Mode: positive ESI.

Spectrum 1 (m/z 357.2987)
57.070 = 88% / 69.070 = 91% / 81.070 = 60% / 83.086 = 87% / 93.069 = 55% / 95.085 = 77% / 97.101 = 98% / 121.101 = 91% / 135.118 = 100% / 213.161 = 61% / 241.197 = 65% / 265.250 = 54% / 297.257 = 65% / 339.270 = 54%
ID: The ion is C21H41O4+.

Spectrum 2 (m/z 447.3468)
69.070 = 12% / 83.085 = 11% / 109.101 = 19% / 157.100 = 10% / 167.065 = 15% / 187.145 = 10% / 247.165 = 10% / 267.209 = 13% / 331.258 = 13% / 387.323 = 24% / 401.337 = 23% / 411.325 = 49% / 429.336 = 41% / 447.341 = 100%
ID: Neutral losses: H2O to 429.336, 2 H2O to 411.325. By mass alone: 157.100 C12H13+, 109.101 C8H13+, 83.085 C6H11+, 69.070 C5H9+.

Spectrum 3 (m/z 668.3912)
86.096 = 15% C5H12N+ / 146.981 = 7% C2H5NaO4P+ / 184.074 = 2% / 485.323 = 31% / 486.325 = 4% / 609.315 = 93% C30H51NaO9P+ loss of C3H9N / 610.318 = 10% / 668.389 = 100% precursor
ID: Ion formula probably C33H60NNaO9P+.

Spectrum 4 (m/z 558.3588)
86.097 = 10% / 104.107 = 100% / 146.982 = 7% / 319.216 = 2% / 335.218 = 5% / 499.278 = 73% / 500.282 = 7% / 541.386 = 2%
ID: By mass alone: 104.107 C5H14NO+, 86.097 C5H12N+. Commonly read as 104.107 (choline), though other structures fit.

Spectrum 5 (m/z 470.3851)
71.086 = 8% C5H11+ / 99.080 = 8% C6H11O+ / 281.211 = 3% / 291.266 = 12% / 307.260 = 3% / 371.328 = 6% / 389.340 = 100% C26H45O2+ loss of CH7NO3 / 390.343 = 8% / 391.355 = 7% C26H47O2+ loss of CH5NO3 / 399.322 = 5% / 417.335 = 27% C27H45O3+ loss of 2 H2O + NH3 / 418.337 = 3% / 427.318 = 6% / 435.343 = 7%
ID: Ion formula probably C27H52NO5+. (p = 0.77).

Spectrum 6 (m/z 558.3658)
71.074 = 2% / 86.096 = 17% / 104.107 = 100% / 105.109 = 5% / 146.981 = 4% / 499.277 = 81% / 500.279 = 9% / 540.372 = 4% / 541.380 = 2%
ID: By mass alone: 104.107 C5H14NO+, 86.096 C5H12N+. Commonly read as 104.107 (choline), 86.096 (leucine or isoleucine immonium), though other structures fit.

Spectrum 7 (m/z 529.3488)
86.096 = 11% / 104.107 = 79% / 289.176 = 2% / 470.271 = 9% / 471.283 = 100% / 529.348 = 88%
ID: Candidate ion formulas, none certain: C27H49N2O8+ 0.23. By mass alone: 104.107 C5H14NO+, 86.096 C5H12N+. Commonly read as 104.107 (choline), though other structures fit.

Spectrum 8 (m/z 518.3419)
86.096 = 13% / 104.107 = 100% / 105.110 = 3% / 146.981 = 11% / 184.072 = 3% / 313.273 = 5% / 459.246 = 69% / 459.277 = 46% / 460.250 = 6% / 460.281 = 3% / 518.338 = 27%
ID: By mass alone: 104.107 C5H14NO+, 86.096 C5H12N+. Commonly read as 104.107 (choline), though other structures fit.

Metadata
Organism: Homo sapiens
Instrument: 6545 Q-TOF LC/MS
Title: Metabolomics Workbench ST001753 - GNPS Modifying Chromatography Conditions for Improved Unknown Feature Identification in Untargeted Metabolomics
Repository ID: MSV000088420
